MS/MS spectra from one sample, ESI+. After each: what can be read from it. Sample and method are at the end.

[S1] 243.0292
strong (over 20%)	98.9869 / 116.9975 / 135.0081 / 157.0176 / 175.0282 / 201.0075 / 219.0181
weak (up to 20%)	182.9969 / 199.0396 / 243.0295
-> Reads as calcium adduct ion (CaC7H11N2O5+). Estimated probability 0.71. CE 25.

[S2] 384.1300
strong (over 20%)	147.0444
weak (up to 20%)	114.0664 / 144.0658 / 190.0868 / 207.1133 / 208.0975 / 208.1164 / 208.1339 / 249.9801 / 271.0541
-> Ion C17H22NO9+, likely [M+H]+ of C17H21NO9; structure open. A better scan would help confirm this. Estimated probability 0.82. CE 30.
Structure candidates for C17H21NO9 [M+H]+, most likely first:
  O=C(C=Cc1ccc(OC2OC(C(=O)O)C(O)C(O)C2O)cc1)NCCO (in silico), p=0.13
  NCCOC(=O)C=Cc1ccc(OC2OC(C(=O)O)C(O)C(O)C2O)cc1 (in silico), p=0.03
  something else, p=0.84
Peaks:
  m/z 144.0658 C6H10NO3+
  m/z 147.0444 C9H7O2+
  m/z 208.0975 C11H14NO3+
  m/z 208.1339 C12H18NO2+

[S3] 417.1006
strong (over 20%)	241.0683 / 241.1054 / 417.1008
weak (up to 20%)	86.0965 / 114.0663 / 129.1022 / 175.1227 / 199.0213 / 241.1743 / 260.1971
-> Formula candidates: C13H17N6O10+ (62% of fragment height). Precursor loses C6H8O6 to 241.0683. By mass alone: 114.0663 C4H8N3O+, 86.0965 C5H12N+. CE 30.

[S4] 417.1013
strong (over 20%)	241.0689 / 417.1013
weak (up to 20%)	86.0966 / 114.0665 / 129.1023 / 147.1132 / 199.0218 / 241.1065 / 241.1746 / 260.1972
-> Precursor loses C6H8O6 to 241.0689. By mass alone: 114.0665 C4H8N3O+, 86.0966 C5H12N+. CE 25.

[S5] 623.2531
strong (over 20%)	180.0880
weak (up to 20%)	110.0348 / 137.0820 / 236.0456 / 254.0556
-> Ion formula C24H35N10O10+; adduct and structure open. A better scan would help confirm this. Estimated probability 0.96. CE 60.
Structure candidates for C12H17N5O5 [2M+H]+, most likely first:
  N2,N2-Dimethylguanosine, CN(C)c1nc2c(ncn2C2OC(CO)C(O)C2O)c(=O)[nH]1, p=0.27
  something else, p=0.73
Peaks:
  m/z 180.0880 C7H10N5O+

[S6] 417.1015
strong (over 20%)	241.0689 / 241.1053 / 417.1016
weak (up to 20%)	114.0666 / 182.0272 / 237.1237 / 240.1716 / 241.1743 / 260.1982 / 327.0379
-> Formula candidates: C14H21N6O5S2+ (66% of fragment height). Precursor loses C6H8O6 to 241.0689. By mass alone: 114.0666 C4H8N3O+. CE 15.

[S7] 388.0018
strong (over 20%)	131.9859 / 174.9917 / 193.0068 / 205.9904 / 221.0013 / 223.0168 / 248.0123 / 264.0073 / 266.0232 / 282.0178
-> Reads as iron adduct ion (FeC18H10N3O4+). Estimated probability 0.78. CE 30.

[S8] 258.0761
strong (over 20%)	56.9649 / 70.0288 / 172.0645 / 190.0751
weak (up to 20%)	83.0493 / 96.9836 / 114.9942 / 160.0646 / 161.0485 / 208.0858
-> Reads as calcium adduct ion (CaC8H16N3O4+). Estimated probability 0.59. CE 50.

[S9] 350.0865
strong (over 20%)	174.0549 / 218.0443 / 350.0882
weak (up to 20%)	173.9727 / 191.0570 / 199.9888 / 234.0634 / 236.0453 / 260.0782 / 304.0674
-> Tentative composition C12H17KN5O5+. Another ion of the same compound would help confirm this. Estimated probability 0.88. CE 25.
Peaks:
  m/z 174.0549 C10H8NO2+
  m/z 191.0570 C8H7N4O2+
  m/z 218.0443 C7H9KN5O+
  m/z 260.0782 C11H10N5O3+
  m/z 350.0882 C12H17KN5O5+ precursor

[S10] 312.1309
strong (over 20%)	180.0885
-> Tentative composition C12H18N5O5+. A better scan would help confirm this. Estimated probability 0.88. CE 30.
Structure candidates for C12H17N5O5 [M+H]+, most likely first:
  N2,N2-Dimethylguanosine, CN(C)c1nc2c(ncn2C2OC(CO)C(O)C2O)c(=O)[nH]1, p=0.26
  OCCNc1ncnc2c1ncn2C1OC(CO)C(O)C1O, p=0.03
  something else, p=0.71
Peaks:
  m/z 180.0885 C7H10N5O+

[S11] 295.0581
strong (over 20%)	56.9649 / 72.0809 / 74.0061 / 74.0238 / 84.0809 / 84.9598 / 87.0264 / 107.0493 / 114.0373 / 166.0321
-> By mass alone: 107.0493 C7H7O+, 84.0809 C5H10N+, 74.0238 C2H4NO2+, 72.0809 C4H10N+. CE 60.

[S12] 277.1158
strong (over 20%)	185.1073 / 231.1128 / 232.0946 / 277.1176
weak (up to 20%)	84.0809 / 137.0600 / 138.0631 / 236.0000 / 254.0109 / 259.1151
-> Tentative composition C12H18N2NaO4+. A better scan would help confirm this. CE 30.

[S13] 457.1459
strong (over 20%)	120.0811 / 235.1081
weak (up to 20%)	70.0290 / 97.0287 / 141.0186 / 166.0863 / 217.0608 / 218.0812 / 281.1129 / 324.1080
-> Ion C19H25N2O11+, likely [M+H]+ of C19H24N2O11; structure open. A better scan would help confirm this. Estimated probability 0.91. CE 30.
Peaks:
  m/z 70.0290 C3H4NO+
  m/z 97.0287 C5H5O2+
  m/z 120.0811 C8H10N+
  m/z 141.0186 C6H5O4+
  m/z 166.0863 C9H12NO2+
  m/z 217.0608 C11H9N2O3+
  m/z 218.0812 C12H12NO3+
  m/z 235.1081 C12H15N2O3+
  m/z 281.1129 C13H17N2O5+
  m/z 324.1080 C15H18NO7+

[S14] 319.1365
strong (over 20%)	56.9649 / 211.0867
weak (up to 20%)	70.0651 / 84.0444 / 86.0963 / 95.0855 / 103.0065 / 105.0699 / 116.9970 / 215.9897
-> By mass alone: 105.0699 C8H9+, 95.0855 C7H11+, 86.0963 C5H12N+, 84.0444 C4H6NO+, 70.0651 C4H8N+. CE 60.

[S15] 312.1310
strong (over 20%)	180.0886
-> Ion C12H18N5O5+, likely [M+H]+ of C12H17N5O5; structure open. Estimated probability 0.73. CE 25.
Structure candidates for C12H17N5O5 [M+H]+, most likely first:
  N2,N2-Dimethylguanosine, CN(C)c1nc2c(ncn2C2OC(CO)C(O)C2O)c(=O)[nH]1, p=0.30
  OCCNc1ncnc2c1ncn2C1OC(CO)C(O)C1O, p=0.04
  something else, p=0.66
Peaks:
  m/z 180.0886 C7H10N5O+

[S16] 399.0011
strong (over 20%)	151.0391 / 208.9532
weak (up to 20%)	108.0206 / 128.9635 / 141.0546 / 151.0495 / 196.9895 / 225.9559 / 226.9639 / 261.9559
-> Formula candidates: C10H12ClN4O9S+ (82% of fragment height). By mass alone: 141.0546 C7H9O3+. CE 60.

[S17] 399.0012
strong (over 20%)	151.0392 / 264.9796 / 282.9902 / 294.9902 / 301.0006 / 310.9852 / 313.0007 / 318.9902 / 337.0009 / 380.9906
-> Reads as calcium adduct ion (CaC11H16O11Cl+). Estimated probability 0.59. CE 20.

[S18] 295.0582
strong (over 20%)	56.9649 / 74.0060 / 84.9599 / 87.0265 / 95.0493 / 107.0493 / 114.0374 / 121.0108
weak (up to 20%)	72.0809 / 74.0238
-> By mass alone: 107.0493 C7H7O+, 95.0493 C6H7O+, 74.0238 C2H4NO2+, 72.0809 C4H10N+. CE 80.

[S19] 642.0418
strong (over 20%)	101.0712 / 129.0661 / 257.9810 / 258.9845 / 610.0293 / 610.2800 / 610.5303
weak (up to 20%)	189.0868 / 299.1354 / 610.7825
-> By mass alone: 129.0661 C5H9N2O2+, 101.0712 C4H9N2O+. CE 20.

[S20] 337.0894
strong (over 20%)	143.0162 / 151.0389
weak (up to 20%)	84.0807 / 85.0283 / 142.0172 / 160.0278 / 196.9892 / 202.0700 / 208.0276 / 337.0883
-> Ion formula C14H18NaO8+; adduct and structure open. A better scan would help confirm this. Much of the strong signal is not assigned to this ion. CE 40.

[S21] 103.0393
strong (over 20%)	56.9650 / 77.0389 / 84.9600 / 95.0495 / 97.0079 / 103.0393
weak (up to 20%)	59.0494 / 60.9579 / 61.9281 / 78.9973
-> Ion formula C4H7O3+; adduct and structure open. A better scan would help confirm this. Much of the strong signal is not assigned to this ion. CE 25.

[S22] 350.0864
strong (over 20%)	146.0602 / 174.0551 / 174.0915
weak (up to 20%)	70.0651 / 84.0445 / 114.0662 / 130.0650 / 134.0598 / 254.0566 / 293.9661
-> Tentative composition C12H17KN5O5+. Another ion of the same compound would help confirm this. Estimated probability 0.86. CE 60.
Peaks:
  m/z 70.0651 C4H8N+
  m/z 84.0445 C4H6NO+
  m/z 114.0662 C4H8N3O+
  m/z 130.0650 C9H8N+
  m/z 134.0598 C8H8NO+
  m/z 146.0602 C9H8NO+
  m/z 174.0551 C10H8NO2+

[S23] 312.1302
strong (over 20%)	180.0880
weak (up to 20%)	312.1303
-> Tentative composition C12H18N5O5+. A better scan would help confirm this. Estimated probability 0.88. CE 15.
Structure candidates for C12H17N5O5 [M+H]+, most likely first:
  N2,N2-Dimethylguanosine, CN(C)c1nc2c(ncn2C2OC(CO)C(O)C2O)c(=O)[nH]1, p=0.26
  OCCNc1ncnc2c1ncn2C1OC(CO)C(O)C1O, p=0.03
  something else, p=0.71
Peaks:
  m/z 180.0880 C7H10N5O+
  m/z 312.1303 C12H18N5O5+ precursor

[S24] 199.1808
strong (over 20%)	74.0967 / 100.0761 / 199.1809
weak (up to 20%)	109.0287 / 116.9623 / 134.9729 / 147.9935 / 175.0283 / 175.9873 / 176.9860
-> Ion C11H23N2O+, likely [M+H]+ of C11H22N2O; structure open. Estimated probability 0.80. CE 20.
Structure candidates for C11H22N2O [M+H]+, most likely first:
  3-cyclohexyl-1,1-diethylurea, CCN(CC)C(=O)NC1CCCCC1, p=0.13
  something else, p=0.87
Peaks:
  m/z 74.0967 C4H12N+
  m/z 100.0761 C5H10NO+
  m/z 199.1809 C11H23N2O+ precursor

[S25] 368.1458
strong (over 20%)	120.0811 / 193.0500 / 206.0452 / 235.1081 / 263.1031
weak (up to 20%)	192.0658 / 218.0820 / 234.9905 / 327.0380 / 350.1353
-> [M+H]+ of C16H21N3O7; a weak lead is Asp-Phe-Ser, NC(CC(=O)O)C(=O)NC(Cc1ccccc1)C(=O)NC(CO)C(=O)O or something close to it. Estimated probability 0.51. CE 25.
Structure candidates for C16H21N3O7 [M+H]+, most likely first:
  Asp-Phe-Ser, NC(CC(=O)O)C(=O)NC(Cc1ccccc1)C(=O)NC(CO)C(=O)O, p=0.23
  NC(CC(=O)NC(Cc1ccccc1)C(=O)NC(CO)C(=O)O)C(=O)O (in silico), p=0.05
  something else, p=0.72
Peaks:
  m/z 120.0811 C8H10N+
  m/z 192.0658 C10H10NO3+
  m/z 193.0500 C10H9O4+
  m/z 206.0452 C10H8NO4+
  m/z 218.0820 C12H12NO3+
  m/z 235.1081 C12H15N2O3+
  m/z 263.1031 C13H15N2O4+
  m/z 350.1353 C16H20N3O6+

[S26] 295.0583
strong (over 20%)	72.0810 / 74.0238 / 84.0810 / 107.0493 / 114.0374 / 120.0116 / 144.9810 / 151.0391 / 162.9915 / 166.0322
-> By mass alone: 107.0493 C7H7O+, 84.0810 C5H10N+, 74.0238 C2H4NO2+, 72.0810 C4H10N+. CE 50.

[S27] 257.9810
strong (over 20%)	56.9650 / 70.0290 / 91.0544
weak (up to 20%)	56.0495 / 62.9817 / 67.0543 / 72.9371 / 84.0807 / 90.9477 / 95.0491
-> By mass alone: 56.0495 C3H6N+. CE 80.

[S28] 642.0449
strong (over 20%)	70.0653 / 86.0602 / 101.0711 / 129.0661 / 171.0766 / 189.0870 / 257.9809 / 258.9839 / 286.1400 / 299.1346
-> By mass alone: 171.0766 C7H11N2O3+, 129.0661 C5H9N2O2+, 101.0711 C4H9N2O+, 86.0602 C4H8NO+, 70.0653 C4H8N+. CE 30.

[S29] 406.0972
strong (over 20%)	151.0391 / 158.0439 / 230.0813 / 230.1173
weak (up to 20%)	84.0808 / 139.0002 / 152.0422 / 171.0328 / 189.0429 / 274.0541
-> [M+Na]+ of C14H17N5O8; best candidate, uncertain: S-N6-succinyladenosine, O=C(O)CC(Nc1ncnc2c1ncn2C1OC(CO)C(O)C1O)C(=O)O. A better scan would help confirm this. Estimated probability 0.63. CE 50.
Structure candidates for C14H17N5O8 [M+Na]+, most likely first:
  S-N6-succinyladenosine, O=C(O)CC(Nc1ncnc2c1ncn2C1OC(CO)C(O)C1O)C(=O)O, p=0.63
  something else, p=0.37
Peaks:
  m/z 84.0808 C5H10N+
  m/z 139.0002 C4H4NaO4+
  m/z 151.0391 C8H7O3+
  m/z 158.0439 C5H5N5Na+
  m/z 189.0429 C11H6N2Na+
  m/z 230.1173 C12H14N4O+•
  m/z 274.0541 C8H13NNaO8+

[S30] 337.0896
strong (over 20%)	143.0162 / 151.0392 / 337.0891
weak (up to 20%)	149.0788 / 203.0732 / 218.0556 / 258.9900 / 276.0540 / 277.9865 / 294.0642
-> Ion formula C14H18NaO8+; adduct and structure open. A better scan would help confirm this. CE 30.

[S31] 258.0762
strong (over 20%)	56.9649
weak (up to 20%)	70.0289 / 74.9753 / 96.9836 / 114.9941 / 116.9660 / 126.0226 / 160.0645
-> Reads as calcium adduct ion (CaC8H16N3O4+). Estimated probability 0.59. CE 80.

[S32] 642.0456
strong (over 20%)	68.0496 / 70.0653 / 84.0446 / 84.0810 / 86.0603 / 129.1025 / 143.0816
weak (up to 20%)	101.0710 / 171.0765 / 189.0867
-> By mass alone: 171.0765 C7H11N2O3+, 143.0816 C6H11N2O2+, 129.1025 C6H13N2O+, 101.0710 C4H9N2O+, 86.0603 C4H8NO+, 84.0810 C5H10N+, 84.0446 C4H6NO+, 70.0653 C4H8N+, 68.0496 C4H6N+. CE 80.

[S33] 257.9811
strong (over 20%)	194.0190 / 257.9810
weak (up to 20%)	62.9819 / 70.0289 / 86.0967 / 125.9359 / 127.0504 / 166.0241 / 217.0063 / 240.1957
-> No annotation. CE 15.

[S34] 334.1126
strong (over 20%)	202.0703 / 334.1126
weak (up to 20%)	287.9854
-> Tentative composition C12H17N5NaO5+. Another ion of the same compound would help confirm this. Estimated probability 0.88. CE 15.
Peaks:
  m/z 202.0703 C7H9N5NaO+
  m/z 334.1126 C12H17N5NaO5+ precursor

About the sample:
Species named by the depositors: Homo sapiens
Project: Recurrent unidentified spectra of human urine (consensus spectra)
